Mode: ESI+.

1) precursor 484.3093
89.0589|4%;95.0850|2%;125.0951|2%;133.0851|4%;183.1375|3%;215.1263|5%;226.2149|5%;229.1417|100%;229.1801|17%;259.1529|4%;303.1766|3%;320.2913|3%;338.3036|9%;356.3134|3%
Ion C22H46NO10+, likely [M+NH4]+ of C22H42O10; structure open. (p = 0.89). RT 420 s.
Assigned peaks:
m/z 89.0589 C4H9O2+
m/z 215.1263 C11H19O4+
m/z 226.2149 C14H28NO+
m/z 229.1417 C12H21O4+
m/z 229.1801 C16H23N+•
m/z 338.3036 C21H40NO2+
Possible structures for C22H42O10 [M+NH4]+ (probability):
0.20 bis[2-[2-(2-hydroxyethoxy)ethoxy]ethyl] decanedioate, O=C(CCCCCCCCC(=O)OCCOCCOCCO)OCCOCCOCCO
0.14 O=C(O)CCCCCCCCC(=O)OCCOCCOCCOCCOCCOCCO (in silico)
0.66 not listed

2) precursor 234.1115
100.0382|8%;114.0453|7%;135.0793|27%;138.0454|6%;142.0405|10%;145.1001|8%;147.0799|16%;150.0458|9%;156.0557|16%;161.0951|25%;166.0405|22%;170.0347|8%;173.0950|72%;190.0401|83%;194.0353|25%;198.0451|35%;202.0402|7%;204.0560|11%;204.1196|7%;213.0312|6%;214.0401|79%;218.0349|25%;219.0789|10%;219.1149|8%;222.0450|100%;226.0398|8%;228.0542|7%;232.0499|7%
Composition C13H16NO3+; not identified further. RT 422 s.

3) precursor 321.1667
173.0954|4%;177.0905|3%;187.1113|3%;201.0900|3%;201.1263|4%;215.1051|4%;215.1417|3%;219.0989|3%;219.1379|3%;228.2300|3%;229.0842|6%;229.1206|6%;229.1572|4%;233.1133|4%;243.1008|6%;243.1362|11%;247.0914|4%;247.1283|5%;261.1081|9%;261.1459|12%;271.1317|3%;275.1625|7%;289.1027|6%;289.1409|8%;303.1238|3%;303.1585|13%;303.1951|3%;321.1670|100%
Tentative composition C18H25O5+. (p = 0.80). RT 422 s.
Assigned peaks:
m/z 173.0954 C12H13O+
m/z 177.0905 C11H13O2+
m/z 201.0900 C13H13O2+
m/z 201.1263 C14H17O+
m/z 215.1051 C14H15O2+
m/z 215.1417 C15H19O+
m/z 219.0989 C13H15O3+
m/z 229.1206 C15H17O2+ (loss of C3H8O3)
m/z 229.1572 C16H21O+ (loss of C2H4O4)
m/z 243.1362 C16H19O2+ (loss of C2H6O3)
m/z 261.1459 C16H21O3+ (loss of C2H4O2)
m/z 271.1317 C17H19O3+ (loss of CH6O2)
m/z 275.1625 C17H23O3+ (loss of CH2O2)
m/z 289.1409 C17H21O4+ (loss of CH4O)
m/z 321.1670 C18H25O5+ precursor

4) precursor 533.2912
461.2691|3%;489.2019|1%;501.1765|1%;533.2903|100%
Tentative composition C24H46NaO11+. (p = 0.54). RT 424 s.
Assigned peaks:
m/z 461.2691 C21H42NaO9+ (loss of C3H4O2)
m/z 533.2903 C24H46NaO11+ precursor
Possible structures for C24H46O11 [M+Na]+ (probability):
0.30 CCCCCCCCCCCCOC1OC(CO)C(OC2OC(CO)C(O)C(O)C2O)C(O)C1O
0.70 not listed

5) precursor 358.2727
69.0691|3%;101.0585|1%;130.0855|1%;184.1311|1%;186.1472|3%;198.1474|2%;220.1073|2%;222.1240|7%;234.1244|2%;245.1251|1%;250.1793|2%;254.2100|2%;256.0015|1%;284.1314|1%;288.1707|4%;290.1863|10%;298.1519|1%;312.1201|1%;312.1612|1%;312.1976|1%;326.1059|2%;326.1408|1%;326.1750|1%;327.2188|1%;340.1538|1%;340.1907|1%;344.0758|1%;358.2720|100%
Tentative composition C23H36NO2+. This scan alone may not settle the call. RT 425 s.

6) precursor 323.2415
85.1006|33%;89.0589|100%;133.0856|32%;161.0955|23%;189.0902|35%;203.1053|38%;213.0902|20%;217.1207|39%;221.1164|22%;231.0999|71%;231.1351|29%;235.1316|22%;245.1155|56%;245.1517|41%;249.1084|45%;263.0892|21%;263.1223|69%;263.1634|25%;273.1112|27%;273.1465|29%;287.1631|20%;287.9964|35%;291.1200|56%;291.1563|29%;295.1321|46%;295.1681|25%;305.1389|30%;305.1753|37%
Tentative composition C16H35O6+. This scan alone may not settle the call. RT 427 s.

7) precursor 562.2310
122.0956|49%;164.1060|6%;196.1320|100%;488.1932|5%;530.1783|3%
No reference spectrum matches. Candidate ion formulas, none certain: C34H32N3O5+ (score 0.49, explains 87%). Small ions: 164.1060 C10H14NO+, 122.0956 C8H12N+. RT 429 s.

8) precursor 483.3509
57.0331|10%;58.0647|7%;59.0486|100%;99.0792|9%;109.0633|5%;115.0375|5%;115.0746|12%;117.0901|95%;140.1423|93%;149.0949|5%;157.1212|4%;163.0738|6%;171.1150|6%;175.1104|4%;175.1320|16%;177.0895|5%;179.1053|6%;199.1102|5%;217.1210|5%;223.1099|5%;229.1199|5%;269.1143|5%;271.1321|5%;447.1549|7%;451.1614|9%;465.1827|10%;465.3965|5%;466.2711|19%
[M+H]+ of C24H50O9; best candidate, uncertain: PPG (8), CC(O)COC(C)COC(C)COC(C)COC(C)COC(C)COC(C)COC(C)CO. Likely class: Organooxygen compounds. (p = 0.52). RT 430 s.
Assigned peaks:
m/z 57.0331 C3H5O+
m/z 59.0486 C3H7O+
m/z 99.0792 C6H11O+
m/z 109.0633 C7H9O+
m/z 115.0375 C5H7O3+
m/z 115.0746 C6H11O2+
m/z 117.0901 C6H13O2+
m/z 149.0949 C10H13O+
m/z 163.0738 C10H11O2+
m/z 171.1150 C13H15+
m/z 175.1104 C12H15O+
m/z 175.1320 C9H19O3+
m/z 177.0895 C11H13O2+
m/z 179.1053 C11H15O2+
m/z 199.1102 C14H15O+
m/z 217.1210 C14H17O2+
m/z 229.1199 C15H17O2+
Possible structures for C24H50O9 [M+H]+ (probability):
0.52 PPG (8), CC(O)COC(C)COC(C)COC(C)COC(C)COC(C)COC(C)COC(C)CO
0.19 CC(O)COC(C)COC(C)COC(C)COCC(C)OCC(C)OCC(C)OCC(C)O
0.29 not listed

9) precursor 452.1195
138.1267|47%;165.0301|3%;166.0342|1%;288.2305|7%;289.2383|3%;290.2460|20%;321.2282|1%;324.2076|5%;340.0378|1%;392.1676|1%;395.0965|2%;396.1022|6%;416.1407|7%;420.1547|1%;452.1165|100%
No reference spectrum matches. No confident formula. Neutral losses: HCl to 416.1407. Small ions: 138.1267 C9H16N+. RT 430 s.

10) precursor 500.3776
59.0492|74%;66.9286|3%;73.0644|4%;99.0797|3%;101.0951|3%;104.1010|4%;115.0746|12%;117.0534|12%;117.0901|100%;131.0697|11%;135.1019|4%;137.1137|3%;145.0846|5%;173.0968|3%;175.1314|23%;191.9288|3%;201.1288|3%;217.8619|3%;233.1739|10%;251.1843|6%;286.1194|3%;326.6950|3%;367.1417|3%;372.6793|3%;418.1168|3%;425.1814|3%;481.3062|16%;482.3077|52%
Likely PPG (8), CC(O)COC(C)COC(C)COC(C)COC(C)COC(C)COC(C)COC(C)CO (C24H50O9, [M+NH4]+). (p = 0.83). RT 431 s.
Assigned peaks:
m/z 59.0492 C3H7O+
m/z 115.0746 C6H11O2+
m/z 117.0534 C5H9O3+
m/z 117.0901 C6H13O2+
m/z 131.0697 C6H11O3+
m/z 145.0846 C7H13O3+
m/z 175.1314 C9H19O3+
m/z 251.1843 C12H27O5+
Possible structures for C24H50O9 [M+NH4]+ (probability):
0.83 PPG (8), CC(O)COC(C)COC(C)COC(C)COC(C)COC(C)COC(C)COC(C)CO
0.17 not listed

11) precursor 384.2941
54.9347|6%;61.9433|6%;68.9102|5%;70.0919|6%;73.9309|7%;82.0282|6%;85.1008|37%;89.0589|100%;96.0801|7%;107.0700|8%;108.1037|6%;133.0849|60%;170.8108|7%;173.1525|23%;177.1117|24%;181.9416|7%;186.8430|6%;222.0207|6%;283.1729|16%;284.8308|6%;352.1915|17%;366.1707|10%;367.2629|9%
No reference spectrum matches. No confident formula. Small ions: 173.1525 C10H21O2+, 133.0849 C6H13O3+, 96.0801 C6H10N+, 89.0589 C4H9O2+, 85.1008 C6H13+, 82.0282 C4H4NO+. Commonly read as 133.0849 (polyethylene glycol unit), 89.0589 (polyethylene glycol unit), though other structures fit. RT 432 s.

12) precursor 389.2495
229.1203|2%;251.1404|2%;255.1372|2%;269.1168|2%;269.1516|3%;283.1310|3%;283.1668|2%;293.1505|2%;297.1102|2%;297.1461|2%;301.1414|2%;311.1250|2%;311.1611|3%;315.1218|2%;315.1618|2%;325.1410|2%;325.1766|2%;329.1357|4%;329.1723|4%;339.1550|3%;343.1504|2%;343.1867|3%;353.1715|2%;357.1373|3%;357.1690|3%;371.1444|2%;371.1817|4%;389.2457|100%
Tentative composition C18H38NaO7+. Another ion of the same compound would help confirm this. RT 433 s.

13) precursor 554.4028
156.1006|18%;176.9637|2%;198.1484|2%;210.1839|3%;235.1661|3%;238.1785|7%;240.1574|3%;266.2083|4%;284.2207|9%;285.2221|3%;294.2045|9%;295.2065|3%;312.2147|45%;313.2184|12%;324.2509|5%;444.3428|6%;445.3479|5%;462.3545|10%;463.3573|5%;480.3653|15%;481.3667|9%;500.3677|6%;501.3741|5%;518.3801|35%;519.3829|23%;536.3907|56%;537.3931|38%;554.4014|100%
Ion C31H56NO7+, likely [M+H]+ of C31H55NO7; structure open. (p = 0.75). RT 437 s.
Assigned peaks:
m/z 156.1006 C8H14NO2+
m/z 210.1839 C13H24NO+
m/z 238.1785 C14H24NO2+
m/z 240.1574 C13H22NO3+
m/z 284.2207 C16H30NO3+
m/z 294.2045 C17H28NO3+
m/z 312.2147 C17H30NO4+
m/z 324.2509 C19H34NO3+
m/z 444.3428 C28H46NO3+
m/z 445.3479 C25H49O6+
m/z 462.3545 C28H48NO4+ (loss of C3H8O3)
m/z 480.3653 C28H50NO5+ (loss of C3H6O2)
m/z 501.3741 C28H53O7+ (loss of C3H3N)
m/z 518.3801 C31H52NO5+ (loss of 2 H2O)
m/z 536.3907 C31H54NO6+ (loss of H2O)
m/z 554.4014 C31H56NO7+ precursor

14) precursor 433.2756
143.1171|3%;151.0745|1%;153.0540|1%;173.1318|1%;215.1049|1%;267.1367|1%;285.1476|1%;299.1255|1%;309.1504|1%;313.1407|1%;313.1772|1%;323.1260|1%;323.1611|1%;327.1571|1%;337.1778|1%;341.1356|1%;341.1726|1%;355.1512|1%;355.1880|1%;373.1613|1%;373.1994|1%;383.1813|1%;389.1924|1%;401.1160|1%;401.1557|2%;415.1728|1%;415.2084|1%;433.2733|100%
Composition C20H42NaO8+; not identified further. Another ion of the same compound would help confirm this. RT 438 s.

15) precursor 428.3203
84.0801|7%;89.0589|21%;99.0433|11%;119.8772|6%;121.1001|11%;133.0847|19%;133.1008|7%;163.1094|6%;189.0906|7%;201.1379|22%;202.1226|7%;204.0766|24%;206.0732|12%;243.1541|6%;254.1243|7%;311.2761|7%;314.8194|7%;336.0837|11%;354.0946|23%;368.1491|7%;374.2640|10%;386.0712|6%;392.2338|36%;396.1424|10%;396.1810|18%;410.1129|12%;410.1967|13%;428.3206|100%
Composition C20H46NO8+; not identified further. This scan alone may not settle the call. RT 439 s.

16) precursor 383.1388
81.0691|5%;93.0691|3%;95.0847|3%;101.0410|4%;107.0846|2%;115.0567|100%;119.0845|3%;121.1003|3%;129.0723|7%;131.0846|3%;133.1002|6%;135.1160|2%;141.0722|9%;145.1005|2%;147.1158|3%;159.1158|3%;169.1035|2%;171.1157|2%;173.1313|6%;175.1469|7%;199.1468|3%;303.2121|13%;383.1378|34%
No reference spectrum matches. No confident formula. Small ions: 173.1313 C13H17+, 133.1002 C10H13+. RT 441 s.

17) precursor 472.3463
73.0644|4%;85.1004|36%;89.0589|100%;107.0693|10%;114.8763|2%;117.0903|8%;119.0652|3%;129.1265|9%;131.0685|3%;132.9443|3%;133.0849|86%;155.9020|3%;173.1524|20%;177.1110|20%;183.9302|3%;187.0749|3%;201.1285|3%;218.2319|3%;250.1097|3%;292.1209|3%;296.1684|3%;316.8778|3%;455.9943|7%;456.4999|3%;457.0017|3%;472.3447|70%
[M+NH4]+ of C22H46O9; best candidate, uncertain: CCCCCCOCCOCCOCCOCCOCCOCCOCCOCCO. (p = 0.58). RT 442 s.
Assigned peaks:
m/z 73.0644 C4H9O+
m/z 85.1004 C6H13+
m/z 89.0589 C4H9O2+
m/z 107.0693 C4H11O3+
m/z 117.0903 C6H13O2+
m/z 129.1265 C8H17O+
m/z 133.0849 C6H13O3+
m/z 173.1524 C10H21O2+
m/z 177.1110 C8H17O4+
m/z 472.3447 C22H50NO9+ precursor
Possible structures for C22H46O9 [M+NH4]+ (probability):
0.58 CCCCCCOCCOCCOCCOCCOCCOCCOCCOCCO
0.08 CCC(C)CCOCCOCCOCCOCCOCCOCCOCCOCCO
0.34 not listed

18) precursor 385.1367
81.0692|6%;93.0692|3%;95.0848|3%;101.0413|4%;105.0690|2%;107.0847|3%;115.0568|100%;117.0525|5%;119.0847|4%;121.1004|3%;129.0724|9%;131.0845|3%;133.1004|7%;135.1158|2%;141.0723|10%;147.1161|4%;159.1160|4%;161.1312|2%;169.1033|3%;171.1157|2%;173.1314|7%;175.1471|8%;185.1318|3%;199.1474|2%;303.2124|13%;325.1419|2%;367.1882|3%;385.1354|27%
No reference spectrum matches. No confident formula. Small ions: 173.1314 C13H17+, 133.1004 C10H13+, 81.0692 C6H9+. RT 443 s.

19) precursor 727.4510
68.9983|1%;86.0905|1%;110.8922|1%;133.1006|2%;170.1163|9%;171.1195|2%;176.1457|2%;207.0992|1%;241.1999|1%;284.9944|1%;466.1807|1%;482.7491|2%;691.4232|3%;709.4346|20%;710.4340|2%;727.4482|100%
Tentative composition C41H63N2O9+. This scan alone may not settle the call. (p = 0.68). RT 446 s.
Assigned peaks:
m/z 133.1006 C10H13+
m/z 170.1163 C9H16NO2+
m/z 207.0992 C12H15O3+
m/z 709.4346 C41H61N2O8+ (loss of H2O)
m/z 727.4482 C41H63N2O9+ precursor

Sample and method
Source given for the study: environmental samples
MS platform: LTQ Orbitrap Elite
Study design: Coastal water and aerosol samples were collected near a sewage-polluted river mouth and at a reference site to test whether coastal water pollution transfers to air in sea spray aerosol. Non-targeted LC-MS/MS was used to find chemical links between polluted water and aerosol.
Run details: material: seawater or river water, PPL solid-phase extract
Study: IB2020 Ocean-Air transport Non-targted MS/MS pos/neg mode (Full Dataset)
